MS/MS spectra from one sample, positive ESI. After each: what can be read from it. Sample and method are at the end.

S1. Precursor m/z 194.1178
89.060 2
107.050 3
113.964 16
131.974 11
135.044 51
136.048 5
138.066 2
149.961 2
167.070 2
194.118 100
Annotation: Best ion formula, uncertain: C11H16NO2+. tR 4.8 min.
Fragment ions: 107.050 C7H7O+ loss of C4H9NO; 135.044 C8H7O2+ loss of C3H9N; 194.118 C11H16NO2+ precursor

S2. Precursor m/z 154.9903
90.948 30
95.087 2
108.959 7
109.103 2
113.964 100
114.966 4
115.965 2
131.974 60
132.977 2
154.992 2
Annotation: Likely inorganic or metal-containing ion. tR 4.8 min.

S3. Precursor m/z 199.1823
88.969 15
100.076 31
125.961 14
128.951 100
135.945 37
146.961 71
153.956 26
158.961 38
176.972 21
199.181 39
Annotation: Low-mass fragments fit 100.076 C5H10NO+. tR 4.8 min.

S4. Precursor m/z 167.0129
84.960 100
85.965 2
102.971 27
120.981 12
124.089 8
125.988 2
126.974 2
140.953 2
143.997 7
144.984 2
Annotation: Likely inorganic or metal-containing ion. tR 4.8 min.

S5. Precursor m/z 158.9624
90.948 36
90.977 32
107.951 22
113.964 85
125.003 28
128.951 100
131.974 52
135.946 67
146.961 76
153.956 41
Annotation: Likely inorganic or metal-containing ion. tR 4.9 min.

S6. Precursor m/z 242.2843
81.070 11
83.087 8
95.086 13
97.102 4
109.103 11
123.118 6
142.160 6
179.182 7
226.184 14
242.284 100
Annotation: Best ion formula, uncertain: C16H36N+. tR 4.9 min.

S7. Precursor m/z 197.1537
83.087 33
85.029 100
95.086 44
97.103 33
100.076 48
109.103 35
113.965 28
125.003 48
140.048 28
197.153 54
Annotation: Ion formula C12H21O2+; adduct and structure open. This scan alone may not settle the call. tR 4.9 min.

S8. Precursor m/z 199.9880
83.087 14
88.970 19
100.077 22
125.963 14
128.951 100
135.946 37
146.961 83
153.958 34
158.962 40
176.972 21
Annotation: Likely inorganic or metal-containing ion. tR 4.9 min.

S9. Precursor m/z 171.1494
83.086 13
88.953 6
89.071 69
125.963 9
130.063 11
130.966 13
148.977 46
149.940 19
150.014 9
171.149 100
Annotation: C9H19N2O+; most likely C9H18N2O as [M+H]+. No structure assigned. tR 4.9 min.

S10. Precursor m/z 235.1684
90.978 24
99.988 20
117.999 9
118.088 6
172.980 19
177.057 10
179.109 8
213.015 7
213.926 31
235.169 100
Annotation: Best ion formula, uncertain: C15H23O2+. This scan alone may not settle the call. tR 4.9 min.

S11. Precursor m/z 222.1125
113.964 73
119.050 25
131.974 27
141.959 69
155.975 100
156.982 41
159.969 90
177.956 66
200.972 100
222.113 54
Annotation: Best ion formula, uncertain: C12H16NO3+. This spectrum alone may not be enough to confirm it. Some main peaks are unassigned, so the spectrum may be mixed. tR 4.9 min.

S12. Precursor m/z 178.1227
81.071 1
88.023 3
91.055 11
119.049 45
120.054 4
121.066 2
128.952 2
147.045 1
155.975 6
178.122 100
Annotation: Ion formula C11H16NO+; adduct and structure open. This scan alone may not settle the call. tR 4.9 min.
Fragment ions: 91.055 C7H7+ loss of C4H9NO; 119.049 C8H7O+ loss of C3H9N; 178.122 C11H16NO+ precursor

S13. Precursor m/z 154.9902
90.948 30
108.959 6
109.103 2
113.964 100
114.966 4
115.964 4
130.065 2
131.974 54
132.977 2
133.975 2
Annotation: Likely inorganic or metal-containing ion. tR 4.9 min.

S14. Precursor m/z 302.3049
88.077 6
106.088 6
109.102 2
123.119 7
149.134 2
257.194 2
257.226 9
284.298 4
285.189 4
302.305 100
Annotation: C18H40NO2+; most likely C18H36O2 as [M+NH4]+. No structure assigned. tR 4.9 min.

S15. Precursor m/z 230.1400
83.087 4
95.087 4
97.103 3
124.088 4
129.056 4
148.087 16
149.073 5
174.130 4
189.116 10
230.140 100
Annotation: Ion formula C12H16N5+; adduct and structure open. This scan alone may not settle the call. tR 4.9 min.

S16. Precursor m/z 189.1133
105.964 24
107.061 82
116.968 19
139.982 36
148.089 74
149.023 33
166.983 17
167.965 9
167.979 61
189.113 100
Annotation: Best ion formula, uncertain: C10H13N4+. This spectrum alone may not be enough to confirm it. Some main peaks are unassigned, so the spectrum may be mixed. tR 4.9 min.

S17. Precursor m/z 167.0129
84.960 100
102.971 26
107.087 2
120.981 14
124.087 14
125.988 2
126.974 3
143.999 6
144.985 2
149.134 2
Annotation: Reads as calcium adduct ion (CaC5H7N2O2+). tR 4.9 min.

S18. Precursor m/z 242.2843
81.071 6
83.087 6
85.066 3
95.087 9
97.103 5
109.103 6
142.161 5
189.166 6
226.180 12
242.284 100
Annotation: Best ion formula, uncertain: C16H36N+. tR 4.9 min.

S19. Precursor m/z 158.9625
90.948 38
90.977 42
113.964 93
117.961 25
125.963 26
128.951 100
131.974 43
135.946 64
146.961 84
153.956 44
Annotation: Likely inorganic or metal-containing ion. tR 5.0 min.

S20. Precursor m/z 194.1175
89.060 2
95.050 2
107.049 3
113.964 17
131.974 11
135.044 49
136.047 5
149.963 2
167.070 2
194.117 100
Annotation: Best ion formula, uncertain: C11H16NO2+. tR 5.0 min.
Fragment ions: 95.050 C6H7O+ loss of C5H9NO; 107.049 C7H7O+ loss of C4H9NO; 135.044 C8H7O2+ loss of C3H9N; 194.117 C11H16NO2+ precursor

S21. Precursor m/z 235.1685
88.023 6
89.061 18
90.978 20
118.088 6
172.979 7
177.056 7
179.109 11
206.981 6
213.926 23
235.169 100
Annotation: Best ion formula, uncertain: C15H23O2+. This scan alone may not settle the call. tR 5.0 min.

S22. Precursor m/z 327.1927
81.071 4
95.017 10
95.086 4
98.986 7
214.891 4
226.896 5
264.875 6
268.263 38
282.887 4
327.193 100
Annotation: Ion formula C19H28NaO3+; adduct and structure open. This ion alone may not settle the call. tR 5.0 min.

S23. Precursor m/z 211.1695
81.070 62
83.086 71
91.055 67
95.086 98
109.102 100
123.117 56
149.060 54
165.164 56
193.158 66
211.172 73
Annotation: Losses from the precursor: CH2O2 to 165.164. Low-mass fragments fit 165.164 C12H21+, 123.117 C9H15+, 109.102 C8H13+, 95.086 C7H11+, 83.086 C6H11+, 81.070 C6H9+. tR 5.0 min.

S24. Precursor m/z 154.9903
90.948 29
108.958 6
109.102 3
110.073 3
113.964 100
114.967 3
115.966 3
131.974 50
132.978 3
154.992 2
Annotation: Likely inorganic or metal-containing ion. tR 5.0 min.

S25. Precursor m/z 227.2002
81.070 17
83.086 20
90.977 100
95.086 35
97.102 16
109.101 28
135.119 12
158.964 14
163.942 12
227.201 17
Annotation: C14H27O2+; most likely C14H26O2 as [M+H]+. No structure assigned. tR 5.0 min.

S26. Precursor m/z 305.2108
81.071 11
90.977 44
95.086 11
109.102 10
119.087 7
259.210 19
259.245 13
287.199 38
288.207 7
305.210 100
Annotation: No annotation. tR 5.0 min.

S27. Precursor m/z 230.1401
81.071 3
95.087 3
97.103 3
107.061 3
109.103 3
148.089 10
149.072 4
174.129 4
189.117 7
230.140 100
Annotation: Best ion formula, uncertain: C12H16N5+. This spectrum alone may not be enough to confirm it. tR 5.0 min.

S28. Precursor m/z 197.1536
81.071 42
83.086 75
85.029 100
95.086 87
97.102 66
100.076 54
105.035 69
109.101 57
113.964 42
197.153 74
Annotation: Ion formula C12H21O2+; adduct and structure open. This scan alone may not settle the call. tR 5.1 min.

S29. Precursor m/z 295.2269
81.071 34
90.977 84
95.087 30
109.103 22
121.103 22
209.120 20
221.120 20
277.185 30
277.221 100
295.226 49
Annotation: Ion formula C18H31O3+; adduct and structure open. tR 5.1 min.

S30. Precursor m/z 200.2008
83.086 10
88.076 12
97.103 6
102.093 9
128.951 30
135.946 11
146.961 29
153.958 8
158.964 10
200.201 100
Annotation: C12H26NO+; most likely C12H25NO as [M+H]+. No structure assigned. tR 5.1 min.

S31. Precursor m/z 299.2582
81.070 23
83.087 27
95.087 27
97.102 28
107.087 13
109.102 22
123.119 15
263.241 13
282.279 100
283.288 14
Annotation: Ion formula C18H35O3+; adduct and structure open. This scan alone may not settle the call. tR 5.1 min.

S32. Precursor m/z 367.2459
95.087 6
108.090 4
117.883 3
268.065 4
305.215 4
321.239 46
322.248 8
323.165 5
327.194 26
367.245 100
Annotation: Best ion formula, uncertain: C19H36NaO5+. This scan alone may not settle the call. tR 5.1 min.

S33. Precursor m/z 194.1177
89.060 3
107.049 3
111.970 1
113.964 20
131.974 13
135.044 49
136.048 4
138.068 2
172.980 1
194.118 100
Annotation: Ion formula C11H16NO2+; adduct and structure open. This scan alone may not settle the call. tR 5.1 min.
Fragment ions: 107.049 C7H7O+ loss of C4H9NO; 135.044 C8H7O2+ loss of C3H9N; 194.118 C11H16NO2+ precursor

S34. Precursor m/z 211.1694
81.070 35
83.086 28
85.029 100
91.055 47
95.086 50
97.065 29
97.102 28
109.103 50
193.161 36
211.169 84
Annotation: C13H23O2+; most likely C13H22O2 as [M+H]+. No structure assigned. tR 5.1 min.
Fragment ions: 81.070 C6H9+ loss of C7H14O2; 83.086 C6H11+ loss of C7H12O2; 85.029 C4H5O2+ loss of C9H18; 91.055 C7H7+ loss of C6H16O2; 95.086 C7H11+ loss of C6H12O2; 97.065 C6H9O+ loss of C7H14O; 97.102 C7H13+ loss of C6H10O2; 211.169 C13H23O2+ precursor

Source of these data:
MS platform: Q Exactive
This injection: run type: blank
Title: MS Group 4 Person 4.1 through 4.4
Repository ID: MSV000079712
